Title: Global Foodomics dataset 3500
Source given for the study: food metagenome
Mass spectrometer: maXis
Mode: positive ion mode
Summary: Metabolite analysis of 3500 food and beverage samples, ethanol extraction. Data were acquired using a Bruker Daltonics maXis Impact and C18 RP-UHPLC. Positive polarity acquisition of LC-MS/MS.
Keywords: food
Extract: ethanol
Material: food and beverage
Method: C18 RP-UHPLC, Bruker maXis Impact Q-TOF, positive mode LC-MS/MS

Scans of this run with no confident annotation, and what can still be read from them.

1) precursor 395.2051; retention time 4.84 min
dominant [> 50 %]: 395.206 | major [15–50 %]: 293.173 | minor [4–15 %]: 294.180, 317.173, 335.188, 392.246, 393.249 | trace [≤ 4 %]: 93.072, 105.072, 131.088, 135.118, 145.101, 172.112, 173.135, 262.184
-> Ion formula probably C19H32NaO7+.
Peak assignments: 395.206 precursor | 335.188 C19H27O5+ | 317.173 C17H26NaO4+ | 293.173 C15H26NaO4+ | 135.118 C10H15+

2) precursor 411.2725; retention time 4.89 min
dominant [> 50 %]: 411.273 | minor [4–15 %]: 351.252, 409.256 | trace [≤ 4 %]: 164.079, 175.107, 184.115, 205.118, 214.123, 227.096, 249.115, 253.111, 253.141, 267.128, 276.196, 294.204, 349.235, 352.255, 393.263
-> Neutral losses: H2O to 393.263, C2H4O2 to 351.252. Formula candidates: C18H39N2O8+, score 0.13. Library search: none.

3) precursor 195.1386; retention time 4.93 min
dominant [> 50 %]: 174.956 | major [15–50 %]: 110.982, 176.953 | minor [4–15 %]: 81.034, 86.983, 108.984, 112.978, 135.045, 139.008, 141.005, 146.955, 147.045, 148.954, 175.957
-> Ion formula probably C12H19O2+. Much of the strong signal is not assigned to this ion.

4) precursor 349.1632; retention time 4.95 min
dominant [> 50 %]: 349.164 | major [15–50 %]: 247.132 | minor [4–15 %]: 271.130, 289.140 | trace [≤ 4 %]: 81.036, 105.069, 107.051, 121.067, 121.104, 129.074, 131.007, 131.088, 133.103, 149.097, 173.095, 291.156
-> Small ions: 149.097 C10H13O+, 133.103 C10H13+. Formula: undetermined. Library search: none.

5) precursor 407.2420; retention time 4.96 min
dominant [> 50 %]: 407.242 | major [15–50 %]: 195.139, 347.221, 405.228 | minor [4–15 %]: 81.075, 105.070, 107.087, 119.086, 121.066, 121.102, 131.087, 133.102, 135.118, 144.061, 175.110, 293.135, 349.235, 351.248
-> Ion formula probably C21H36NaO6+.
Peak assignments: 407.242 precursor | 349.235 C19H34NaO4+ | 347.221 C19H32NaO4+ | 195.139 C12H19O2+ | 175.110 C10H16NaO+ | 135.118 C10H15+ | 133.102 C10H13+ | 131.087 C10H11+ | 121.102 C9H13+ | 121.066 C8H9O+ | 119.086 C9H11+ | 107.087 C8H11+ | 105.070 C8H9+

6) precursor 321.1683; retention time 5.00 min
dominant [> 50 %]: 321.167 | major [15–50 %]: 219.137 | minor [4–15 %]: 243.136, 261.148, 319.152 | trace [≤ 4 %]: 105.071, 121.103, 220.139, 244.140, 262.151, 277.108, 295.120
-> [M+Na]+ of C16H26O5, probably Artemether, COC1OC2OC3(C)CCC4C(C)CCC(C1C)C24OO3. Likely class: Prenol lipids.
Peak assignments: 321.167 precursor | 277.108 C13H18NaO5+ | 261.148 C14H22NaO3+ | 243.136 C14H20NaO2+ | 219.137 C12H20NaO2+ | 105.071 C8H9+
Candidates for C16H26O5 [M+Na]+, with the chance of each: Artemether, COC1OC2OC3(C)CCC4C(C)CCC(C1C)C24OO3 71% | none of these 29%

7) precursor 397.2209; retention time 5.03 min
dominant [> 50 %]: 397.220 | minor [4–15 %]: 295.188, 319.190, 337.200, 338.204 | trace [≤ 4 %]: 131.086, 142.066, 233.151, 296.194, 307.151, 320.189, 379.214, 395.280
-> Likely formula C19H34O7 ([M+Na]+, ion C19H34NaO7+).
Peak assignments: 397.220 precursor | 337.200 C17H30NaO5+ | 319.190 C17H28NaO4+ | 295.188 C15H28NaO4+ | 131.086 C10H11+

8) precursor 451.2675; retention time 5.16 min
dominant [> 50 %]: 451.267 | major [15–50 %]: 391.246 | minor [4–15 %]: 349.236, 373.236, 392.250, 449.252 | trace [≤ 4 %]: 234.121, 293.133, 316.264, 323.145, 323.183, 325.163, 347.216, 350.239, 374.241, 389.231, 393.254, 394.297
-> Likely formula C23H40O7 ([M+Na]+, ion C23H40NaO7+).
Peak assignments: 451.267 precursor | 391.246 C21H36NaO5+ | 389.231 C21H34NaO5+ | 373.236 C21H34NaO4+ | 349.236 C19H34NaO4+ | 325.163 C15H26NaO6+

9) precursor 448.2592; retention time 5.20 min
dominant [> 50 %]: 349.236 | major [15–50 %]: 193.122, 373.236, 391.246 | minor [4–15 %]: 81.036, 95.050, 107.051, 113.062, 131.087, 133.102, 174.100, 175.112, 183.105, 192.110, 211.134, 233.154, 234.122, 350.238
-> Small ions: 133.102 C10H13+, 131.087 C10H11+, 95.050 C6H7O+. Formula: undetermined. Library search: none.

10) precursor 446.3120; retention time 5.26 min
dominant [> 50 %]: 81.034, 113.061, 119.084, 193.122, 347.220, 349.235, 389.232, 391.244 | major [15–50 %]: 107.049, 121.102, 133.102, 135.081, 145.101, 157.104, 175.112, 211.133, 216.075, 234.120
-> Small ions: 145.101 C11H13+, 133.102 C10H13+, 121.102 C9H13+, 113.061 C6H9O2+, 81.034 C5H5O+. Formula: undetermined. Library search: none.

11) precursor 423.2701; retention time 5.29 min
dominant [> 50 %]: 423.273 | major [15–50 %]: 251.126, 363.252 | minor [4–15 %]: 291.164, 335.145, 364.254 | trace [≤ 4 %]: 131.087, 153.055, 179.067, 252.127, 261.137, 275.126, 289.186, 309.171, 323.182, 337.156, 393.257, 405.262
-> Neutral losses: H2O to 405.262. Small ions: 131.087 C10H11+. Formula: undetermined. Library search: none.

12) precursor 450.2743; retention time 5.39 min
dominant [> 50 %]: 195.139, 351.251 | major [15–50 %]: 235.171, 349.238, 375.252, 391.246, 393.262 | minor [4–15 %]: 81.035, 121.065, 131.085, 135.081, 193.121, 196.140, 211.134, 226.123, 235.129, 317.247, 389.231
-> Small ions: 81.035 C5H5O+. Formula: undetermined. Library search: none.

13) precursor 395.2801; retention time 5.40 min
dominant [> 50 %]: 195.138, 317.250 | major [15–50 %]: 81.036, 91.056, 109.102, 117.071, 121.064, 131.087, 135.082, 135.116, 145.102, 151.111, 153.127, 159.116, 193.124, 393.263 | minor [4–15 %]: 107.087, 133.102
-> Likely formula C23H38O5 ([M+H]+, ion C23H39O5+).
Peak assignments: 317.250 C21H33O2+ | 195.138 C12H19O2+ | 193.124 C12H17O2+ | 153.127 C10H17O+ | 145.102 C11H13+ | 135.082 C9H11O+ | 133.102 C10H13+ | 131.087 C10H11+ | 117.071 C9H9+ | 109.102 C8H13+ | 107.087 C8H11+

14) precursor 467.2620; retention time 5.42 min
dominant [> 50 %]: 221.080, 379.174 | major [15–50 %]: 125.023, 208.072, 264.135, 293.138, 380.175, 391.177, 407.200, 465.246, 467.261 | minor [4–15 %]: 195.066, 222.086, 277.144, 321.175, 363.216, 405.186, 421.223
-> Formula: undetermined. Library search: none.

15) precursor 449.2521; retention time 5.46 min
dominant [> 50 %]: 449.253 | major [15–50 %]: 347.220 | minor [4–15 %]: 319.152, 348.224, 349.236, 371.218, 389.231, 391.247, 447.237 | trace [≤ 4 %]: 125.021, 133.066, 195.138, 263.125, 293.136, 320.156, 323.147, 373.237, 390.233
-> Ion formula probably C23H38NaO7+.
Peak assignments: 449.253 precursor | 391.247 C21H36NaO5+ | 389.231 C21H34NaO5+ | 373.237 C21H34NaO4+ | 349.236 C19H34NaO4+ | 347.220 C19H32NaO4+ | 323.147 C15H24NaO6+ | 319.152 C16H24NaO5+ | 293.136 C14H22NaO5+ | 195.138 C12H19O2+ | 133.066 C9H9O+ | 125.021 C4H6NaO3+
